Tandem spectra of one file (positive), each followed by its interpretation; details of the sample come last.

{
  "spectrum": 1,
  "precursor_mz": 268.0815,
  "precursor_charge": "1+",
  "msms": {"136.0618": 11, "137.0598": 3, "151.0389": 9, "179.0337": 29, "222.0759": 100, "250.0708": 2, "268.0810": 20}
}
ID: Small ions: 136.0618 C5H6N5+. RT 1.8 min.

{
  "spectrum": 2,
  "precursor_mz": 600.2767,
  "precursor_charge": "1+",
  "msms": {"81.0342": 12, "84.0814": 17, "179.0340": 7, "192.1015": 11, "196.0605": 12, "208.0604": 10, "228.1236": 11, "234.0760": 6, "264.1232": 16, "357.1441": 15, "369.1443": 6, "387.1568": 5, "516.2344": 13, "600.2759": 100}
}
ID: Small ions: 84.0814 C5H10N+. Commonly read as 84.0814 (lysine or pipecolate immonium), though other structures fit. RT 2.1 min.

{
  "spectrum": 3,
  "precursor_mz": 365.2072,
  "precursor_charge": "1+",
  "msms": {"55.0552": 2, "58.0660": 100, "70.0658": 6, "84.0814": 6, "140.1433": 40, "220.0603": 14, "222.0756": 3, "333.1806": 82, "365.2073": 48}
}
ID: Small ions: 140.1433 C9H18N+, 84.0814 C5H10N+, 70.0658 C4H8N+. RT 2.0 min.

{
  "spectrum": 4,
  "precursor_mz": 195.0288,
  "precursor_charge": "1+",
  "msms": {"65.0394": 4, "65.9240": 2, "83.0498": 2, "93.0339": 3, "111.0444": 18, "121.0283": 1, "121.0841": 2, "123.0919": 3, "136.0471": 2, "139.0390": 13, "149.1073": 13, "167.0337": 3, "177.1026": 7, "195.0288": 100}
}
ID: Small ions: 139.0390 C7H7O3+, 121.0283 C7H5O2+, 93.0339 C6H5O+, 83.0498 C5H7O+. RT 1.9 min.

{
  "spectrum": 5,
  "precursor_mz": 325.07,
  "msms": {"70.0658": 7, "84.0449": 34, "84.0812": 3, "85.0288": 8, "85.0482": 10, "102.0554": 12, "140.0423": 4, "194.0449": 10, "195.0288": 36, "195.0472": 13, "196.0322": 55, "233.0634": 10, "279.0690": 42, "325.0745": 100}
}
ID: Small ions: 102.0554 C4H8NO2+, 85.0288 C4H5O2+, 84.0812 C5H10N+, 84.0449 C4H6NO+, 70.0658 C4H8N+. Commonly read as 84.0449 (glutamate or glutamine fragment), though other structures fit. RT 2.0 min.

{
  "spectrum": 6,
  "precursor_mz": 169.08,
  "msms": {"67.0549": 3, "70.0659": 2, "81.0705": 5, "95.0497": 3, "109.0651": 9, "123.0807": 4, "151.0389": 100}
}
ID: No annotation. RT 1.9 min.

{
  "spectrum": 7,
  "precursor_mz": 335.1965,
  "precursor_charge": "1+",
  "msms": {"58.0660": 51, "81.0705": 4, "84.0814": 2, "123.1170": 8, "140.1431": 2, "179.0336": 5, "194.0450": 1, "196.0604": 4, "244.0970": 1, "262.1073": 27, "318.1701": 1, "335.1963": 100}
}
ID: Small ions: 123.1170 C9H15+, 81.0705 C6H9+. RT 1.8 min.

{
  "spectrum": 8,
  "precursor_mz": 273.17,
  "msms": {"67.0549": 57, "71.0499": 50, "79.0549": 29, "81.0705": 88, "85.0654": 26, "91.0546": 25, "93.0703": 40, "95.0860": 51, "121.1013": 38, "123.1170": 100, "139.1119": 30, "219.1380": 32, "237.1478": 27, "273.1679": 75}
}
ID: Small ions: 139.1119 C9H15O+, 123.1170 C9H15+, 121.1013 C9H13+, 95.0860 C7H11+, 93.0703 C7H9+, 85.0654 C5H9O+, 81.0705 C6H9+, 79.0549 C6H7+. RT 2.3 min.

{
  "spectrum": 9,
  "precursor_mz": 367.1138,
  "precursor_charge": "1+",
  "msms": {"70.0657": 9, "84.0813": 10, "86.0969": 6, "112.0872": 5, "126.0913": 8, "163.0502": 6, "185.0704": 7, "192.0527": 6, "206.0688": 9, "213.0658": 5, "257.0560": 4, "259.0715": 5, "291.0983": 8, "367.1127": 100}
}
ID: Small ions: 163.0502 C8H7N2O2+, 126.0913 C7H12NO+, 112.0872 C5H10N3+, 86.0969 C5H12N+, 84.0813 C5H10N+, 70.0657 C4H8N+. Commonly read as 86.0969 (leucine or isoleucine immonium), 84.0813 (lysine or pipecolate immonium), 70.0657 (proline immonium), though other structures fit. RT 1.8 min.

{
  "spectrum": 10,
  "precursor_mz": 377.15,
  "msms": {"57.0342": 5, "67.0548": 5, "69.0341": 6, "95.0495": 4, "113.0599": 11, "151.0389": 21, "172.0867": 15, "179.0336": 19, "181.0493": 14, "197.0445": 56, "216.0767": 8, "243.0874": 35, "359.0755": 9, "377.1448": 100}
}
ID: Small ions: 113.0599 C6H9O2+, 95.0495 C6H7O+, 69.0341 C4H5O+, 67.0548 C5H7+. RT 1.9 min.

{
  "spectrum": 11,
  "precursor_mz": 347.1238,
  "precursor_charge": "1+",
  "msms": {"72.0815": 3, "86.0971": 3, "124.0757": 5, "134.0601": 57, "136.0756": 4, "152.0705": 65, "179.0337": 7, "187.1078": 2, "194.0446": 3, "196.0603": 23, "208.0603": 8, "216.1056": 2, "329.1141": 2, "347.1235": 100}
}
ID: Small ions: 136.0756 C8H10NO+, 134.0601 C8H8NO+, 124.0757 C7H10NO+. RT 1.9 min.

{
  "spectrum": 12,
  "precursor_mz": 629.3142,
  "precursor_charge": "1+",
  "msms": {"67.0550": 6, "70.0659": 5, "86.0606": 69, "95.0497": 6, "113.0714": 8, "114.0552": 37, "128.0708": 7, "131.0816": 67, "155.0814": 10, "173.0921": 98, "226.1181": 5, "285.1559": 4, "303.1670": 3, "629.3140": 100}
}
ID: Small ions: 173.0921 C7H13N2O3+, 131.0816 C5H11N2O2+, 128.0708 C6H10NO2+, 114.0552 C5H8NO2+, 113.0714 C5H9N2O+, 95.0497 C6H7O+, 86.0606 C4H8NO+. RT 2.0 min.

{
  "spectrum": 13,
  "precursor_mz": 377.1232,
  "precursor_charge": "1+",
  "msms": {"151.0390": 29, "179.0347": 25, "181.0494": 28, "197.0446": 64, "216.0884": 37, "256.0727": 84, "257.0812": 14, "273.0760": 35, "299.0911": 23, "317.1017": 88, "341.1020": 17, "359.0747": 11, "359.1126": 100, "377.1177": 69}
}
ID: Small ions: 151.0390 C8H7O3+. RT 2.0 min.

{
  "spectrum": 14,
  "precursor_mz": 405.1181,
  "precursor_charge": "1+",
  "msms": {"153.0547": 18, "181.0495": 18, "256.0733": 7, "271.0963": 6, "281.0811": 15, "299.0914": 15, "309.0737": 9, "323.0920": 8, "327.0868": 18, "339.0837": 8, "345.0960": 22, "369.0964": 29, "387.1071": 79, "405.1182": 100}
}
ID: Small ions: 153.0547 C8H9O3+. RT 2.2 min.

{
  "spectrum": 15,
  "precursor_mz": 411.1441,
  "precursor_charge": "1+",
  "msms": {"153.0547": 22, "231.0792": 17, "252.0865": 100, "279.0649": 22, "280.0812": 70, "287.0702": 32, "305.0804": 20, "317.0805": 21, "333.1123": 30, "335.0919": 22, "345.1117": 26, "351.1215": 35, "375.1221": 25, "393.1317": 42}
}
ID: Small ions: 153.0547 C8H9O3+. RT 2.3 min.

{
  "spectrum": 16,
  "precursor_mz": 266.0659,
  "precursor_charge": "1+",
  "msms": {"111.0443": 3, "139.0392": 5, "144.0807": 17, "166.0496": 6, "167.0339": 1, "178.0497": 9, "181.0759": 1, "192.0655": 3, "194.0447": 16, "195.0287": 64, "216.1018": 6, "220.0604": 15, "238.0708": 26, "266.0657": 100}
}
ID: Small ions: 139.0392 C7H7O3+, 111.0443 C6H7O2+. RT 2.2 min.

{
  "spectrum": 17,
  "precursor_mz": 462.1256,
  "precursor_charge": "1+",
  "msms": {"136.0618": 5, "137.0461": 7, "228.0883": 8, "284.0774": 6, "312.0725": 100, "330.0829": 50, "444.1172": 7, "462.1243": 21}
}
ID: Small ions: 137.0461 C5H5N4O+, 136.0618 C5H6N5+. RT 1.8 min.

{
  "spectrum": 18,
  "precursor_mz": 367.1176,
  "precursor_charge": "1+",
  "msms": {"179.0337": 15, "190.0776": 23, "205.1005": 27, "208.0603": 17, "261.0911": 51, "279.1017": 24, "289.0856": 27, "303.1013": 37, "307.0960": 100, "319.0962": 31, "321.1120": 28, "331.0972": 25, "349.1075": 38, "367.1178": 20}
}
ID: No annotation. RT 2.3 min.

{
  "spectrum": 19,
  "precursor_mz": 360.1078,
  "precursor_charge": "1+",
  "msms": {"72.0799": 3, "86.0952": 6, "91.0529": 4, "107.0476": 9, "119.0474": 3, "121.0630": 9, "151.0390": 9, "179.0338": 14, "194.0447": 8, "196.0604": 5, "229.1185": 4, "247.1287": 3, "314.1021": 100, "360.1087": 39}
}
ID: Small ions: 151.0390 C8H7O3+. RT 1.9 min.

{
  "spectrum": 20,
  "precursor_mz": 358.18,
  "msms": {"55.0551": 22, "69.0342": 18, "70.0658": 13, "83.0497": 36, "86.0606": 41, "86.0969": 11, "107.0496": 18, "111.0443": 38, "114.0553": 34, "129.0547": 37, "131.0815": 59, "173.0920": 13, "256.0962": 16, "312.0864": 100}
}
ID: Small ions: 131.0815 C5H11N2O2+, 129.0547 C6H9O3+, 114.0553 C5H8NO2+, 111.0443 C6H7O2+, 107.0496 C7H7O+, 86.0969 C5H12N+, 86.0606 C4H8NO+, 83.0497 C5H7O+. RT 2.0 min.

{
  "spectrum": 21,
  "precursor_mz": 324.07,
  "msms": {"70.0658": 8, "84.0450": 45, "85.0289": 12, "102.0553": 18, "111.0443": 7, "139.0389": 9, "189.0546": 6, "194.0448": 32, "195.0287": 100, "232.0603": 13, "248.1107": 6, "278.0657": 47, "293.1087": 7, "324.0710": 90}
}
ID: Small ions: 139.0389 C7H7O3+, 111.0443 C6H7O2+, 102.0553 C4H8NO2+, 85.0289 C4H5O2+, 84.0450 C4H6NO+. Commonly read as 84.0450 (glutamate or glutamine fragment), though other structures fit. RT 2.0 min.

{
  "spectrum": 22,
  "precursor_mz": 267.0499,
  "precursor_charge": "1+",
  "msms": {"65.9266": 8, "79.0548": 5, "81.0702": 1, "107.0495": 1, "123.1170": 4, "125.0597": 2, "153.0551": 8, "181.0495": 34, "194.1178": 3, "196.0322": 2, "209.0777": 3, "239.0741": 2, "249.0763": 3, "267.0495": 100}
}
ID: Small ions: 153.0551 C8H9O3+, 125.0597 C7H9O2+, 79.0548 C6H7+. RT 1.9 min.

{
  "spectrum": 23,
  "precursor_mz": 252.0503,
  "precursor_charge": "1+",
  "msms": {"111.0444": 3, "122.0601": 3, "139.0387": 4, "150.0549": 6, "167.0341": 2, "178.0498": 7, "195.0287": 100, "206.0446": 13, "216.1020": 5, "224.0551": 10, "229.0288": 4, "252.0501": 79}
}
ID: No annotation. RT 1.9 min.

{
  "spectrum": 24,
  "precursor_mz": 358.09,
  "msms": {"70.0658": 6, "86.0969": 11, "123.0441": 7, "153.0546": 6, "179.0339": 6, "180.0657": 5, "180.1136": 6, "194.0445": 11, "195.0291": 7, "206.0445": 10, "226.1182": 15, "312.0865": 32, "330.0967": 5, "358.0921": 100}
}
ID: Small ions: 123.0441 C7H7O2+, 86.0969 C5H12N+. Commonly read as 86.0969 (leucine or isoleucine immonium), though other structures fit. RT 1.8 min.

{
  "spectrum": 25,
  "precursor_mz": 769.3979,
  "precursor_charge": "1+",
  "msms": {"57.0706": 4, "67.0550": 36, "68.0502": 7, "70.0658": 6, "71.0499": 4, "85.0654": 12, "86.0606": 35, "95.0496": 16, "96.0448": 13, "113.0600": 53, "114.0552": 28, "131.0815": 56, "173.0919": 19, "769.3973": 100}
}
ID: Small ions: 131.0815 C5H11N2O2+, 114.0552 C5H8NO2+, 113.0600 C6H9O2+, 96.0448 C5H6NO+, 95.0496 C6H7O+, 86.0606 C4H8NO+, 85.0654 C5H9O+. RT 2.2 min.

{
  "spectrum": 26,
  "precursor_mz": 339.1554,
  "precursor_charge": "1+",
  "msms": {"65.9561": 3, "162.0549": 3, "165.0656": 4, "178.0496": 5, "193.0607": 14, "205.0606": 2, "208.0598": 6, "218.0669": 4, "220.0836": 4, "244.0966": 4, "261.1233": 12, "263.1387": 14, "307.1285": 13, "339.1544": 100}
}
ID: No confident match or formula. RT 2.3 min.

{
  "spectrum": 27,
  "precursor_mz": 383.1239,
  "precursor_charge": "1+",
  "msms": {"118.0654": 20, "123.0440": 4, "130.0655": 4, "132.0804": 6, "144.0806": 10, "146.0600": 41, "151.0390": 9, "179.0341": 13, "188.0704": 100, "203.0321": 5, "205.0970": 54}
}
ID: Small ions: 151.0390 C8H7O3+, 146.0600 C9H8NO+, 118.0654 C8H8N+. RT 2.3 min.

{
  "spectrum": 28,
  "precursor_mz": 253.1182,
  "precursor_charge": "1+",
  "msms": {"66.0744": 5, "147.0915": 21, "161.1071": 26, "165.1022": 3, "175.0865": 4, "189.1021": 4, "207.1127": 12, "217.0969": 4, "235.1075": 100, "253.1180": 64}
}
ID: Unknown. RT 2.1 min.

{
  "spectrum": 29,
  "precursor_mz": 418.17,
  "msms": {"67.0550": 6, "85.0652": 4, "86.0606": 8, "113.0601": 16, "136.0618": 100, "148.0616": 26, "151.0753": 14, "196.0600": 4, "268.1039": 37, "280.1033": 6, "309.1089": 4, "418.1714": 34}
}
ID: Small ions: 136.0618 C5H6N5+, 113.0601 C6H9O2+, 86.0606 C4H8NO+. Commonly read as 136.0618 (protonated adenine), though other structures fit. RT 2.3 min.

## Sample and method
Organism: Epicoccum nigrum
MS platform: Q Exactive Plus
Preparation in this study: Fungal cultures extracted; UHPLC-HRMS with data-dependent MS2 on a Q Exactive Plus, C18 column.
Method: UHPLC-HRMS ddMS2 C18 Q Exactive Plus
Dataset: environmental fungi dataset 01
